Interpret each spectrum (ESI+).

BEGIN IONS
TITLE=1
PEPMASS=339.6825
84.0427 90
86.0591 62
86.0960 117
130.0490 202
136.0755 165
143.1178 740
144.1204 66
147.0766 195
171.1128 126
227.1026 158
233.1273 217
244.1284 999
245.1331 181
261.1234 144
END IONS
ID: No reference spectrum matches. No confident formula. Fragments with one fitting formula: 130.0490 C5H8NO3+, 86.0960 C5H12N+, 86.0591 C4H8NO+. RT 2.3 min.

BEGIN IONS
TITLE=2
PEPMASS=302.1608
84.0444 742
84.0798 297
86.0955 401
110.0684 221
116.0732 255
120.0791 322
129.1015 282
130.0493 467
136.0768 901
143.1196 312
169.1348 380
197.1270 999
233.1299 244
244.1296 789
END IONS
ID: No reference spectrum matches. No confident formula. Fragments with one fitting formula: 130.0493 C5H8NO3+, 86.0955 C5H12N+, 84.0798 C5H10N+, 84.0444 C4H6NO+. RT 2.3 min.

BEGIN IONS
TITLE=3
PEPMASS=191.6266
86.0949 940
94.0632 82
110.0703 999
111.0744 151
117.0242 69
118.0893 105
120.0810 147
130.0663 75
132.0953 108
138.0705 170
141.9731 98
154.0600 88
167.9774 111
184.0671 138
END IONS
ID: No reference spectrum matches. No confident formula. RT 2.2 min.

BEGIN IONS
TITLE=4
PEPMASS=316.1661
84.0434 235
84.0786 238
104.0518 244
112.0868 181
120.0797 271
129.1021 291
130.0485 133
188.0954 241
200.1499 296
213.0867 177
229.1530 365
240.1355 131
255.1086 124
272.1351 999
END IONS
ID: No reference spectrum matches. No confident formula. RT 2.3 min.

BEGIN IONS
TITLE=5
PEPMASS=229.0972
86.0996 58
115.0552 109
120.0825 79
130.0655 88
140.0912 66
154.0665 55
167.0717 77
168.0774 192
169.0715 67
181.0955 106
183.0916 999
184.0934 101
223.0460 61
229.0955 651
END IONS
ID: Ion C13H13N2O2+, likely [M+H]+ of C13H12N2O2; structure open. RT 2.3 min.
Peak assignments: 229.0955 C13H13N2O2+ (precursor); 183.0916 C12H11N2+ (CH2O2 lost); 130.0655 C9H8N+ (C4H5NO2 lost)
Chance of each structure for C13H12N2O2 [M+H]+: CC1=NC(C(=O)O)Cc2c1[nH]c1ccccc21: 6%; 1,4,5,10-tetrahydrophenazine-1-carboxylic acid, O=C(O)C1C=CCC2=C1Nc1ccccc1N2: 4%; Cc1cc(-c2cccc(N)c2)cc(C(=O)O)n1 (in silico): 3%; other: 87%

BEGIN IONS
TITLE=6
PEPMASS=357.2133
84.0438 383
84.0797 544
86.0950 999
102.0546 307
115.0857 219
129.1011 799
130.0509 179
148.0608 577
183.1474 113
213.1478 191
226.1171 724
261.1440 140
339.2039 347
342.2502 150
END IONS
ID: Ion C16H29N4O5+, likely [M+H]+ of C16H28N4O5; structure open. RT 2.3 min.
Peak assignments: 339.2039 C16H27N4O4+ (H2O lost); 261.1440 C11H21N2O5+ (C5H8N2 lost); 226.1171 C10H16N3O3+; 213.1478 C12H21O3+; 183.1474 C10H19N2O+; 148.0608 C5H10NO4+; 130.0509 C8H6N2+•; 129.1011 C6H13N2O+; 115.0857 C5H11N2O+; 102.0546 C4H8NO2+; 86.0950 C5H12N+; 84.0797 C5H10N+; 84.0438 C4H6NO+

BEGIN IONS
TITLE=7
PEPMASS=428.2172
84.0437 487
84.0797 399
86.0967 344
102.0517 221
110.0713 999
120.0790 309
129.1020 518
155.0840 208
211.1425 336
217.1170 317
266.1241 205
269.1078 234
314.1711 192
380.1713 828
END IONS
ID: Ion formula probably C23H30N3O5+. RT 2.3 min.
Peak assignments: 380.1713 C22H24N2O4+•; 314.1711 C14H24N3O5+; 266.1241 C13H18N2O4+•; 217.1170 C9H17N2O4+; 211.1425 C11H19N2O2+; 155.0840 C12H11+; 129.1020 C6H13N2O+; 110.0713 C5H8N3+; 86.0967 C5H12N+; 84.0797 C5H10N+; 84.0437 C4H6NO+

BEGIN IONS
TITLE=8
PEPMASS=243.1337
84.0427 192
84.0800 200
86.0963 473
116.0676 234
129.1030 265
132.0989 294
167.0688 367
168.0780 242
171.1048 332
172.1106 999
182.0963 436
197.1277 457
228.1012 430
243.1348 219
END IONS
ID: The ion is C11H19N2O4+. This scan alone may not settle the call. RT 2.3 min.

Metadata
Species named by the depositors: Homo sapiens
Acquired on: maXis
Medium: reinforced clostridial medium
Extract: SPE, 100% methanol elution
Strain: Bacteroides fragilis CL07T12C05
Setting: anaerobic
Material: culture supernatant
Method: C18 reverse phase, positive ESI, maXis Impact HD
Data set: HMP cultures full set
Accession: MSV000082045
